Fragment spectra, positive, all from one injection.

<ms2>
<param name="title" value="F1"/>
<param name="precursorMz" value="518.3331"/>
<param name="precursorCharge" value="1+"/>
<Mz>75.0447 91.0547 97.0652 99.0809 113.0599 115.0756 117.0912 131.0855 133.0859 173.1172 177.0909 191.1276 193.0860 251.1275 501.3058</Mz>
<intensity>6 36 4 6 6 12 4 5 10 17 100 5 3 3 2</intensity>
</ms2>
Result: Candidate ion formulas, none certain: C26H48NO9+ (96% of fragment height). The first would be C26H44O9 as [M+NH4]+. If C26H48NO9+: peaks explained: 191.1276 C9H19O4+, 177.0909 C11H13O2+, 173.1172 C9H17O3+, 133.0859 C6H13O3+, 131.0855 C10H11+, 117.0912 C6H13O2+, 115.0756 C6H11O2+, 113.0599 C6H9O2+, 99.0809 C6H11O+, 91.0547 C7H7+, 75.0447 C3H7O2+. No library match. Retention time: 6.1 min.

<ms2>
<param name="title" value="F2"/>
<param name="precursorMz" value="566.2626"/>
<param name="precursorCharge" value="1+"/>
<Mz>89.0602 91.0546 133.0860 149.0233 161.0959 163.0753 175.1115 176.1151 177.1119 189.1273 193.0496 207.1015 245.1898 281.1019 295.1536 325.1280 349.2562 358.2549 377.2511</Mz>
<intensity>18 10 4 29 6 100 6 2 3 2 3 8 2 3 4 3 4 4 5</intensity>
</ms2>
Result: By mass alone: 91.0546 C7H7+, 89.0602 C4H9O2+. Candidate ion formulas, none certain: C25H44NO11S+ (97% of fragment height). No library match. Retention time: 6.1 min.

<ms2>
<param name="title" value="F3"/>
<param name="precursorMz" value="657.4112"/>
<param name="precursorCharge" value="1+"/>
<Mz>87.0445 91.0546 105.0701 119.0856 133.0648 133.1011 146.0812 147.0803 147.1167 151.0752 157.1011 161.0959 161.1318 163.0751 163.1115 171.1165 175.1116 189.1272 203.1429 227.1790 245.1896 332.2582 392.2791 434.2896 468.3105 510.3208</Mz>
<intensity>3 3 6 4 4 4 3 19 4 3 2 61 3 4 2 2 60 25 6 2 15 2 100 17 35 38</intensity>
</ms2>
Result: Ion formula probably C37H57N2O8+. (p = 0.76). Retention time: 6.1 min.
Annotated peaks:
- m/z 105.0701 C8H9+
- m/z 119.0856 C9H11+
- m/z 133.1011 C10H13+
- m/z 147.0803 C10H11O+
- m/z 161.0959 C11H13O+
- m/z 175.1116 C12H15O+
- m/z 189.1272 C13H17O+
- m/z 203.1429 C14H19O+
- m/z 245.1896 C17H25O+
- m/z 392.2791 C23H38NO4+
- m/z 434.2896 C25H40NO5+
- m/z 468.3105 C29H42NO4+
- m/z 510.3208 C31H44NO5+

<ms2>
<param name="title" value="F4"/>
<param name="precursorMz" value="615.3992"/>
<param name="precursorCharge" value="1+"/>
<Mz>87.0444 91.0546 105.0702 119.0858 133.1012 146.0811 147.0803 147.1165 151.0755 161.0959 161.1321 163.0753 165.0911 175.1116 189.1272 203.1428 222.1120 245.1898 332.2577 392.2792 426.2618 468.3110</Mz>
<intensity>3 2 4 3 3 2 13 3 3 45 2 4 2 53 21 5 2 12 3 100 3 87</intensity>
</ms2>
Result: Ion formula probably C35H55N2O7+. (p = 0.61). Retention time: 5.8 min.
Annotated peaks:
- m/z 147.0803 C10H11O+
- m/z 161.0959 C11H13O+
- m/z 163.0753 C10H11O2+
- m/z 175.1116 C12H15O+
- m/z 189.1272 C13H17O+
- m/z 203.1428 C14H19O+
- m/z 245.1898 C17H25O+
- m/z 392.2792 C23H38NO4+
- m/z 468.3110 C29H42NO4+

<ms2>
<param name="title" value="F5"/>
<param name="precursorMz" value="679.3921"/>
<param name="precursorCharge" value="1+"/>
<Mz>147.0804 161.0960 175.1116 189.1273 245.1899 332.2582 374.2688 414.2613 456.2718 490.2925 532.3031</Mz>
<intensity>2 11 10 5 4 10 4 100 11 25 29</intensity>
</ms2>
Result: Ion formula probably C37H56N2NaO8+. This ion alone may not settle the call. (p = 0.75). Retention time: 6.2 min.
Annotated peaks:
- m/z 161.0960 C11H13O+
- m/z 175.1116 C12H15O+
- m/z 189.1273 C13H17O+
- m/z 245.1899 C17H25O+
- m/z 332.2582 C21H34NO2+
- m/z 374.2688 C23H36NO3+
- m/z 414.2613 C23H37NNaO4+
- m/z 456.2718 C25H39NNaO5+
- m/z 490.2925 C29H41NNaO4+
- m/z 532.3031 C31H43NNaO5+

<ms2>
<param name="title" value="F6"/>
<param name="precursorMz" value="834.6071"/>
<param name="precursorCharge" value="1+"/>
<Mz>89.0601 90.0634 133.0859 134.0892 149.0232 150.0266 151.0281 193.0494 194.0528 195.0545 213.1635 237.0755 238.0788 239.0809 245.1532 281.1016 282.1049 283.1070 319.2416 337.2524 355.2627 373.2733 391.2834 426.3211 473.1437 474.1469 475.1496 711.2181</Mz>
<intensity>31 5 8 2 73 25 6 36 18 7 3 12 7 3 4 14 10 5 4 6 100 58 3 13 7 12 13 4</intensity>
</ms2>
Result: Ion formula C48H84NO10+; adduct and structure open. This scan alone may not settle the call. (p = 0.93). Retention time: 6.0 min.
Annotated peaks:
- m/z 149.0232 C8H5O3+
- m/z 193.0494 C10H9O4+
- m/z 237.0755 C12H13O5+
- m/z 245.1532 C16H21O2+
- m/z 281.1016 C14H17O6+
- m/z 337.2524 C24H33O+
- m/z 355.2627 C24H35O2+
- m/z 373.2733 C24H37O3+
- m/z 426.3211 C24H44NO5+

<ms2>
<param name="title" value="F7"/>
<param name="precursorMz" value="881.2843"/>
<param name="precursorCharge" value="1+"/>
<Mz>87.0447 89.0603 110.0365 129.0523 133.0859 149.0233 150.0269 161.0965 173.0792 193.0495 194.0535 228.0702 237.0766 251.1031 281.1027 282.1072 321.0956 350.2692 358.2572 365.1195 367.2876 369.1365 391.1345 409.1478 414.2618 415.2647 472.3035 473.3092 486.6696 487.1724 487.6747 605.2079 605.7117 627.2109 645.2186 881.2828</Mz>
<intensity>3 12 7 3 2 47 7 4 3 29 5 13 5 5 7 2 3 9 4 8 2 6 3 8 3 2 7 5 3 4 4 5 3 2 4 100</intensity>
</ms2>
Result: Likely formula C42H50O19 ([M+Na]+, ion C42H50NaO19+). This ion alone may not settle the call. (p = 0.74). Retention time: 6.1 min.
Annotated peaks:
- m/z 87.0447 C4H7O2+
- m/z 89.0603 C4H9O2+
- m/z 110.0365 C6H6O2+•
- m/z 129.0523 C4H10NaO3+
- m/z 133.0859 C6H13O3+
- m/z 149.0233 C8H5O3+
- m/z 161.0965 C11H13O+
- m/z 173.0792 C6H14NaO4+
- m/z 193.0495 C10H9O4+
- m/z 237.0766 C12H13O5+
- m/z 251.1031 C15H16NaO2+
- m/z 281.1027 C14H17O6+
- m/z 365.1195 C16H22NaO8+
- m/z 369.1365 C12H26NaO11+
- m/z 487.1724 C27H28NaO7+
- m/z 881.2828 C42H50NaO19+ precursor

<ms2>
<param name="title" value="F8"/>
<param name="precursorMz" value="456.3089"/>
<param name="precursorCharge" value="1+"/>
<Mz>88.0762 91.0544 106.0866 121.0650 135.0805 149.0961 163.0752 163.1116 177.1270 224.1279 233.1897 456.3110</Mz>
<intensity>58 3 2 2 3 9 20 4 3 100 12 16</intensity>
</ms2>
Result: Candidate ion formulas, none certain: C21H47NO7P+ (100% of fragment height); C28H42NO4+ (100% of fragment height). If C21H47NO7P+: fragments: 233.1897 C16H25O+, 224.1279 C12H18NO3+, 163.1116 C11H15O+, 163.0752 C10H11O2+, 149.0961 C10H13O+, 88.0762 C4H10NO+. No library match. Retention time: 6.0 min.

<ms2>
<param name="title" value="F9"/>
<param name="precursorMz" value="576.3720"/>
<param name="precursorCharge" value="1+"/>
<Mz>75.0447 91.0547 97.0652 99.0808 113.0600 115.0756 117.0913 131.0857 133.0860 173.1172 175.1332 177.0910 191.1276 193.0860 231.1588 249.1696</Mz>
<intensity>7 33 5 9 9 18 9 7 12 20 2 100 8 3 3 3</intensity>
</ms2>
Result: By mass alone: 133.0860 C6H13O3+, 131.0857 C10H11+, 117.0913 C6H13O2+, 115.0756 C6H11O2+, 113.0600 C6H9O2+, 99.0808 C6H11O+, 91.0547 C7H7+, 75.0447 C3H7O2+. Candidate ion formulas, none certain: C29H54NO10+ (95% of fragment height). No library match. Retention time: 6.3 min.

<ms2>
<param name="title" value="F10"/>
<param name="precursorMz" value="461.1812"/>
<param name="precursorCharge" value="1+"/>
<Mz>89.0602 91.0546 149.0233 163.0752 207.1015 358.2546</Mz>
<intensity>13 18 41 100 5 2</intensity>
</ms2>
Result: Candidate ion formulas, none certain: C24H29O9+ (95% of fragment height). If C24H29O9+: peaks explained: 207.1015 C12H15O3+, 163.0752 C10H11O2+, 149.0233 C8H5O3+, 91.0546 C7H7+, 89.0602 C4H9O2+. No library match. Retention time: 6.0 min.

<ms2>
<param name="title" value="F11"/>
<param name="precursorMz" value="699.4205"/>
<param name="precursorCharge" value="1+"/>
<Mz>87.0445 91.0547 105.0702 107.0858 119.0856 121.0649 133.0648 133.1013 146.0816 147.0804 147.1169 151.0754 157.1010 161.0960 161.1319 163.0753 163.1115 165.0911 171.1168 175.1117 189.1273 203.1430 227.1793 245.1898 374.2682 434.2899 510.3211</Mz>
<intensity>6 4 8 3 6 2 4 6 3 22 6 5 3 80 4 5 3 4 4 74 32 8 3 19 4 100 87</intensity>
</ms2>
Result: By mass alone: 147.1169 C11H15+, 133.1013 C10H13+, 119.0856 C9H11+, 105.0702 C8H9+, 87.0445 C4H7O2+. Candidate ion formulas, none certain: C39H59N2O9+ (100% of fragment height). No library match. Retention time: 6.2 min.

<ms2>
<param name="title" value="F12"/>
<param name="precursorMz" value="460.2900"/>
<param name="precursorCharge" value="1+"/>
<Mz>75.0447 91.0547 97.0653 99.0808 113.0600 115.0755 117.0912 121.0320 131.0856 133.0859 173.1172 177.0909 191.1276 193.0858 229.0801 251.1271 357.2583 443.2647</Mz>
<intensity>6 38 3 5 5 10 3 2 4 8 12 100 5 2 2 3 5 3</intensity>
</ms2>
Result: Candidate ion formulas, none certain: C23H42NO8+ (90% of fragment height). The first would be C23H38O8 as [M+NH4]+. If C23H42NO8+: peaks explained: 191.1276 C9H19O4+, 177.0909 C11H13O2+, 173.1172 C9H17O3+, 133.0859 C6H13O3+, 131.0856 C10H11+, 115.0755 C6H11O2+, 113.0600 C6H9O2+, 99.0808 C6H11O+, 91.0547 C7H7+, 75.0447 C3H7O2+. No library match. Retention time: 5.8 min.

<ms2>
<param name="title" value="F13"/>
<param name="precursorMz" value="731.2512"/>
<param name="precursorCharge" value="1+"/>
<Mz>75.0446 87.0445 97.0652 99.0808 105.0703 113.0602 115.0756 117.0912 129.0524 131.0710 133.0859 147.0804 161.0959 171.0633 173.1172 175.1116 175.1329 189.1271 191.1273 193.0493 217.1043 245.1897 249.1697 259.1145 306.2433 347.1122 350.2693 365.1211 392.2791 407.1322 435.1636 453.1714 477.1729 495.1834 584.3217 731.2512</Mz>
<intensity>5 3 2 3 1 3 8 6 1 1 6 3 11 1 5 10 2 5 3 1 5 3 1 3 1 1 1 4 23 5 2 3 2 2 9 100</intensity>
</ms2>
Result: Ion formula probably C34H44NaO16+. (p = 0.58). Retention time: 5.9 min.
Annotated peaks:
- m/z 75.0446 C3H7O2+
- m/z 87.0445 C4H7O2+
- m/z 97.0652 C6H9O+
- m/z 99.0808 C6H11O+
- m/z 113.0602 C6H9O2+
- m/z 115.0756 C6H11O2+
- m/z 117.0912 C6H13O2+
- m/z 129.0524 C4H10NaO3+
- m/z 133.0859 C6H13O3+
- m/z 147.0804 C10H11O+
- m/z 161.0959 C11H13O+
- m/z 173.1172 C9H17O3+
- m/z 175.1116 C12H15O+
- m/z 175.1329 C9H19O3+
- m/z 189.1271 C13H17O+
- m/z 191.1273 C9H19O4+
- m/z 193.0493 C10H9O4+
- m/z 217.1043 C8H18NaO5+
- m/z 245.1897 C17H25O+
- m/z 249.1697 C12H25O5+
- m/z 259.1145 C10H20NaO6+
- m/z 365.1211 C16H22NaO8+
- m/z 453.1714 C20H30NaO10+
- m/z 477.1729 C22H30NaO10+
- m/z 731.2512 C34H44NaO16+ precursor

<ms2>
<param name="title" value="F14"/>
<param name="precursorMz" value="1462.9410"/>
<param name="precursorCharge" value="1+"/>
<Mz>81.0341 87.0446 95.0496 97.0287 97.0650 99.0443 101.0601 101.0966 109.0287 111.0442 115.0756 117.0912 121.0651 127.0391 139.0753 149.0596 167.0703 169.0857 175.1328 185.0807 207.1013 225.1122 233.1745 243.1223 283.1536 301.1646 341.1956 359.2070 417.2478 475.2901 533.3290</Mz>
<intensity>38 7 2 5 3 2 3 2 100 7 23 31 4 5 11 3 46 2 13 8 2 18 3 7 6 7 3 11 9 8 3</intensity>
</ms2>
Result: By mass alone: 117.0912 C6H13O2+, 115.0756 C6H11O2+, 111.0442 C6H7O2+, 109.0287 C6H5O2+, 87.0446 C4H7O2+, 81.0341 C5H5O+. No confident formula. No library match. Retention time: 6.0 min.

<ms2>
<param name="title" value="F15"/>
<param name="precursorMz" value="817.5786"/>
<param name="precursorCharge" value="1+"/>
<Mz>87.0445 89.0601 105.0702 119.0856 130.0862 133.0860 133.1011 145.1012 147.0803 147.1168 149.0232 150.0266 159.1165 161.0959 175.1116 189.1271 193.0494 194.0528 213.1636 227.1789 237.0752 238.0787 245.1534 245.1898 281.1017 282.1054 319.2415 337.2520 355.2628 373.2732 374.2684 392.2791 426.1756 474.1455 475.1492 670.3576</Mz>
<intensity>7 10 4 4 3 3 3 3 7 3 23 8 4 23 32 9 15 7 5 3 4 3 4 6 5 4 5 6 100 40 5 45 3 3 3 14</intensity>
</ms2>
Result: Ion formula C48H81O10+; adduct and structure open. This scan alone may not settle the call. (p = 0.96). Retention time: 6.0 min.
Annotated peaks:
- m/z 87.0445 C4H7O2+
- m/z 105.0702 C8H9+
- m/z 147.0803 C10H11O+
- m/z 149.0232 C8H5O3+
- m/z 161.0959 C11H13O+
- m/z 175.1116 C12H15O+
- m/z 189.1271 C13H17O+
- m/z 193.0494 C10H9O4+
- m/z 213.1636 C16H21+
- m/z 245.1898 C17H25O+
- m/z 281.1017 C14H17O6+
- m/z 319.2415 C24H31+
- m/z 337.2520 C24H33O+
- m/z 355.2628 C24H35O2+
- m/z 373.2732 C24H37O3+
Chance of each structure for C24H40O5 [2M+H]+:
- cholic acid, CC(CCC(=O)O)C1CCC2C3C(O)CC4CC(O)CCC4(C)C3CC(O)C12C, p=0.30
- none of these, p=0.70

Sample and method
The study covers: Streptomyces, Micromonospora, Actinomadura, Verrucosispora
MS platform: Q Exactive
Sample: time: 7 days; medium: medium A1; method: Q Exactive, C18, positive mode; material: bacterial culture crude extract; strain: PTE-017; extract: ethyl acetate
Data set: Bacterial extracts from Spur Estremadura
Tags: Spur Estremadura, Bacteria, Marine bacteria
